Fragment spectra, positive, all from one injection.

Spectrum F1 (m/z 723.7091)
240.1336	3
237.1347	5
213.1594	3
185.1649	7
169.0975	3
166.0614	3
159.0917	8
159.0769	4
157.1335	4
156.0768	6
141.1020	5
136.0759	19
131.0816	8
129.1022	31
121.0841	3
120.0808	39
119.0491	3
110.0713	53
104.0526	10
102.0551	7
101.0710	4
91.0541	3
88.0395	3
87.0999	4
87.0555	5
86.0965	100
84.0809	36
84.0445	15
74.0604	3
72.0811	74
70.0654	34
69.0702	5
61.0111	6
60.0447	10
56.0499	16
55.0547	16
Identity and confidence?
Small ions: 159.0917 C10H11N2+, 156.0768 C6H10N3O2+, 136.0759 C8H10NO+, 131.0816 C5H11N2O2+, 129.1022 C6H13N2O+, 120.0808 C8H10N+, 110.0713 C5H8N3+, 102.0551 C4H8NO2+, 87.0555 C3H7N2O+, 86.0965 C5H12N+, 84.0809 C5H10N+, 84.0445 C4H6NO+, 72.0811 C4H10N+, 70.0654 C4H8N+, 69.0702 C5H9+, 60.0447 C2H6NO+, 56.0499 C3H6N+, 55.0547 C4H7+. Commonly read as 136.0759 (tyrosine immonium), 120.0808 (phenylalanine immonium), 110.0713 (histidine immonium), though other structures fit. No confident formula. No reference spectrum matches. Retention 4.6 min.

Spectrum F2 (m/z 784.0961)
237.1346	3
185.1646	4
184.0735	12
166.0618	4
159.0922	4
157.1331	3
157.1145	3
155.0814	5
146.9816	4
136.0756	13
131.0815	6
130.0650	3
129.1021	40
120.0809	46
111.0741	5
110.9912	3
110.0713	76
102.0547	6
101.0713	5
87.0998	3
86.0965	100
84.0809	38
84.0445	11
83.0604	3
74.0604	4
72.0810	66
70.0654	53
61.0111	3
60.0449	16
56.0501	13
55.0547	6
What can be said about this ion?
Small ions: 155.0814 C7H11N2O2+, 136.0756 C8H10NO+, 131.0815 C5H11N2O2+, 129.1021 C6H13N2O+, 120.0809 C8H10N+, 110.0713 C5H8N3+, 102.0547 C4H8NO2+, 86.0965 C5H12N+, 84.0809 C5H10N+, 84.0445 C4H6NO+, 72.0810 C4H10N+, 70.0654 C4H8N+, 60.0449 C2H6NO+, 56.0501 C3H6N+, 55.0547 C4H7+. Commonly read as 120.0809 (phenylalanine immonium), 110.0713 (histidine immonium), 84.0809 (lysine or pipecolate immonium), though other structures fit. No confident formula. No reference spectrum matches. Retention 4.6 min.

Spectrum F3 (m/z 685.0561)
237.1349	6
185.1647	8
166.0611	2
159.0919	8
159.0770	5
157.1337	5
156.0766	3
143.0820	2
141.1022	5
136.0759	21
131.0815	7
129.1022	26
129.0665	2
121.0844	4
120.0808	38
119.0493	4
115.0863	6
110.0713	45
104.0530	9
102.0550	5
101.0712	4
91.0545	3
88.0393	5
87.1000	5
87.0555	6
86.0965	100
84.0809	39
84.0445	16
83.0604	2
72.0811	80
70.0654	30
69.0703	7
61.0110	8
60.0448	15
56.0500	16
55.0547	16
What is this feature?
Small ions: 159.0919 C10H11N2+, 159.0770 C6H11N2O3+, 136.0759 C8H10NO+, 131.0815 C5H11N2O2+, 129.1022 C6H13N2O+, 120.0808 C8H10N+, 115.0863 C5H11N2O+, 110.0713 C5H8N3+, 102.0550 C4H8NO2+, 87.0555 C3H7N2O+, 86.0965 C5H12N+, 84.0809 C5H10N+, 84.0445 C4H6NO+, 72.0811 C4H10N+, 70.0654 C4H8N+, 69.0703 C5H9+, 60.0448 C2H6NO+, 56.0500 C3H6N+, 55.0547 C4H7+. Commonly read as 136.0759 (tyrosine immonium), 120.0808 (phenylalanine immonium), 110.0713 (histidine immonium), though other structures fit. No confident formula. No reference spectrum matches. Retention 4.6 min.

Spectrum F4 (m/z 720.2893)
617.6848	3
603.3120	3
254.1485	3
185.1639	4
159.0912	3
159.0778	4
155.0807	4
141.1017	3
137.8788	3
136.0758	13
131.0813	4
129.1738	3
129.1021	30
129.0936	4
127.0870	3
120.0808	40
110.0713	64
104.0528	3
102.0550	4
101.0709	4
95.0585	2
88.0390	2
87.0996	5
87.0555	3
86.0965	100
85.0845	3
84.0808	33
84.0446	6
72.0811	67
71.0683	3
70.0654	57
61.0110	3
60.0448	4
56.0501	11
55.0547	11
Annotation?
Small ions: 136.0758 C8H10NO+, 129.1021 C6H13N2O+, 120.0808 C8H10N+, 110.0713 C5H8N3+, 86.0965 C5H12N+, 84.0808 C5H10N+, 84.0446 C4H6NO+, 72.0811 C4H10N+, 70.0654 C4H8N+, 56.0501 C3H6N+, 55.0547 C4H7+. Commonly read as 120.0808 (phenylalanine immonium), 110.0713 (histidine immonium), 86.0965 (leucine or isoleucine immonium), though other structures fit. No confident formula. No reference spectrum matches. Retention 4.7 min.

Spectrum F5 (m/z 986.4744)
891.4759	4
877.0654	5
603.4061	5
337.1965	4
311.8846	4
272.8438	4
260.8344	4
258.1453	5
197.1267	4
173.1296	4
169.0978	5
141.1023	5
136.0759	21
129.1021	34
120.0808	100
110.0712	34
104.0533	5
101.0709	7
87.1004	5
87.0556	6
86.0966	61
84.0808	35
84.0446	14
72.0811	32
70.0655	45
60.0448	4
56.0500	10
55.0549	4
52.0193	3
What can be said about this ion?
Small ions: 169.0978 C8H13N2O2+, 141.1023 C7H13N2O+, 136.0759 C8H10NO+, 129.1021 C6H13N2O+, 120.0808 C8H10N+, 110.0712 C5H8N3+, 101.0709 C4H9N2O+, 87.0556 C3H7N2O+, 86.0966 C5H12N+, 84.0808 C5H10N+, 84.0446 C4H6NO+, 72.0811 C4H10N+, 70.0655 C4H8N+, 56.0500 C3H6N+. Commonly read as 136.0759 (tyrosine immonium), 120.0808 (phenylalanine immonium), 110.0712 (histidine immonium), though other structures fit. No confident formula. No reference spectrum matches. Retention 4.8 min.

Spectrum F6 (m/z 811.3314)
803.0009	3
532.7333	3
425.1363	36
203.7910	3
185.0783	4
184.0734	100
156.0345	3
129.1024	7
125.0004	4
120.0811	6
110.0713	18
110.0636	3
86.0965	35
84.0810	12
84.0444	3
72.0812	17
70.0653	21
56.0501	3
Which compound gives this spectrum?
Small ions: 129.1024 C6H13N2O+, 120.0811 C8H10N+, 110.0713 C5H8N3+, 86.0965 C5H12N+, 84.0810 C5H10N+, 72.0812 C4H10N+, 70.0653 C4H8N+. Commonly read as 110.0713 (histidine immonium), 70.0653 (proline immonium), though other structures fit. No confident formula. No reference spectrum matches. Retention 5.2 min.

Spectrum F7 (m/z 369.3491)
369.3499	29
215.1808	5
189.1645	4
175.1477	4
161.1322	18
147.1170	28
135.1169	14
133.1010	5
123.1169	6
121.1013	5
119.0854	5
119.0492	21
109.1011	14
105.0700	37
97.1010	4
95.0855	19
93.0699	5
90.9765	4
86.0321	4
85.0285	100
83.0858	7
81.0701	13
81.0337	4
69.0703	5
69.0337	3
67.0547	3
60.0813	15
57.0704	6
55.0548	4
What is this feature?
Small ions: 161.1322 C12H17+, 147.1170 C11H15+, 135.1169 C10H15+, 123.1169 C9H15+, 109.1011 C8H13+, 105.0700 C8H9+, 95.0855 C7H11+, 93.0699 C7H9+, 85.0285 C4H5O2+, 83.0858 C6H11+, 81.0701 C6H9+, 60.0813 C3H10N+, 57.0704 C4H9+. Commonly read as 85.0285 (the acylcarnitine marker), though other structures fit. No confident formula. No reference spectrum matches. Retention 5.4 min.

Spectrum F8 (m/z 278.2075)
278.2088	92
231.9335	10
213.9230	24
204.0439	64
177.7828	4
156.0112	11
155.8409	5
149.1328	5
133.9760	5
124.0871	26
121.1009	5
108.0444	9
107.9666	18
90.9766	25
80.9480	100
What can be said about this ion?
No confident formula. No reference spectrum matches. Retention 5.5 min.

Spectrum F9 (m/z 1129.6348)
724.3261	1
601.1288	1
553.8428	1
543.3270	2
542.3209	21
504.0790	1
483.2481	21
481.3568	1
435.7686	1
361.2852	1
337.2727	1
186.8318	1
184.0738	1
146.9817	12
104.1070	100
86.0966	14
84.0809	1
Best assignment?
Small ions: 104.1070 C5H14NO+, 86.0966 C5H12N+. Commonly read as 104.1070 (choline), though other structures fit. No confident formula. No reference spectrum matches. Retention 6.0 min.

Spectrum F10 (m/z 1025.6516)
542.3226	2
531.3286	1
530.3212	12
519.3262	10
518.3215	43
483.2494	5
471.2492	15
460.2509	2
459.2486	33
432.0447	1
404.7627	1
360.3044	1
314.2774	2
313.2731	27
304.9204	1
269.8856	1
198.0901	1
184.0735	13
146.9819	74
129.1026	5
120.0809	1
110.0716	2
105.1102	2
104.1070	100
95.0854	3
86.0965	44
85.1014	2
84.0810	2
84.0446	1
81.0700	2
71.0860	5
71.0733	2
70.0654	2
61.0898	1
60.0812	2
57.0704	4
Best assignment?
Small ions: 104.1070 C5H14NO+, 86.0965 C5H12N+. Commonly read as 104.1070 (choline), though other structures fit. No confident formula. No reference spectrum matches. Retention 6.1 min.

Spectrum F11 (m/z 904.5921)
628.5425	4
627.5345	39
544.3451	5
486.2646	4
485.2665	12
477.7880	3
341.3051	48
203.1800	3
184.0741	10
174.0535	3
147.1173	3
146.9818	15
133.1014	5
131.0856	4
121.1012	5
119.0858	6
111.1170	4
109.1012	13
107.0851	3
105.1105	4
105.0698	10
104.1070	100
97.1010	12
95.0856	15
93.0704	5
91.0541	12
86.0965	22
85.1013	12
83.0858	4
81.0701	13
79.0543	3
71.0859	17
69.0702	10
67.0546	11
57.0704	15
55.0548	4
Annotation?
Tentative composition C47H87NO13P+. Another ion of the same compound would help confirm this. (p = 0.82). Retention 6.4 min.
Annotated peaks: 55.0548 C4H7+ | 57.0704 C4H9+ | 67.0546 C5H7+ | 69.0702 C5H9+ | 71.0859 C5H11+ | 81.0701 C6H9+ | 83.0858 C6H11+ | 85.1013 C6H13+ | 91.0541 C7H7+ | 93.0704 C7H9+ | 95.0856 C7H11+ | 97.1010 C7H13+ | 105.0698 C8H9+ | 109.1012 C8H13+ | 111.1170 C8H15+ | 119.0858 C9H11+ | 121.1012 C9H13+ | 133.1014 C10H13+ | 184.0741 C5H15NO4P+ | 341.3051 C21H41O3+ | 485.2665 C25H42O7P+ | 627.5345 C41H71O4+ | 628.5425 C37H75NO4P+

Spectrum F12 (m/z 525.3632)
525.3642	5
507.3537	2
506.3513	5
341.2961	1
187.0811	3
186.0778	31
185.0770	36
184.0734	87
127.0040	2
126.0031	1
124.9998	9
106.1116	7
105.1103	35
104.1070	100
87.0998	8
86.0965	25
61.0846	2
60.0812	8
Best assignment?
Small ions: 104.1070 C5H14NO+, 86.0965 C5H12N+, 60.0812 C3H10N+. Commonly read as 104.1070 (choline), though other structures fit. No confident formula. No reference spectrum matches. Retention 6.4 min.

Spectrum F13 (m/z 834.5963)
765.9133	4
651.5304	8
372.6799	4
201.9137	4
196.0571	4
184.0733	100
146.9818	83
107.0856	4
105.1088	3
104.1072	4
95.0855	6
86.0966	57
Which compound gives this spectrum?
Tentative composition C46H86NNaO8P+. Likely class: Glycerophospholipids. (p = 0.63). Retention 6.5 min.
Annotated peaks: 86.0966 C5H12N+ | 95.0855 C7H11+ | 104.1072 C5H14NO+ | 146.9818 C2H5NaO4P+

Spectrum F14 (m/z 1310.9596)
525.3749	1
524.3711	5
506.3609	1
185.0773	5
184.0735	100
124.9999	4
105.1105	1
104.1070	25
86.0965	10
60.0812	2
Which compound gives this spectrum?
Small ions: 104.1070 C5H14NO+, 86.0965 C5H12N+. Commonly read as 104.1070 (choline), though other structures fit. No confident formula. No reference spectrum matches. Retention 6.9 min.

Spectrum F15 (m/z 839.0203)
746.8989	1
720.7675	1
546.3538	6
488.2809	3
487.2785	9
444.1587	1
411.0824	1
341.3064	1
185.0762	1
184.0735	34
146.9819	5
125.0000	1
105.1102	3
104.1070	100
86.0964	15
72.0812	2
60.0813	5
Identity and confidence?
Small ions: 104.1070 C5H14NO+, 86.0964 C5H12N+. Commonly read as 104.1070 (choline), though other structures fit. No confident formula. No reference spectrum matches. Retention 6.9 min.

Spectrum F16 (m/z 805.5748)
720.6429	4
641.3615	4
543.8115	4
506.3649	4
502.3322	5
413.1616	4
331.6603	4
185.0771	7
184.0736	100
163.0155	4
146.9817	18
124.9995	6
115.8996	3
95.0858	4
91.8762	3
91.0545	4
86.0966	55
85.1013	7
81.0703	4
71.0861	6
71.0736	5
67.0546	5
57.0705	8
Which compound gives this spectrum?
Small ions: 86.0966 C5H12N+, 85.1013 C6H13+, 71.0861 C5H11+, 57.0705 C4H9+. No confident formula. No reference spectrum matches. Retention 7.9 min.
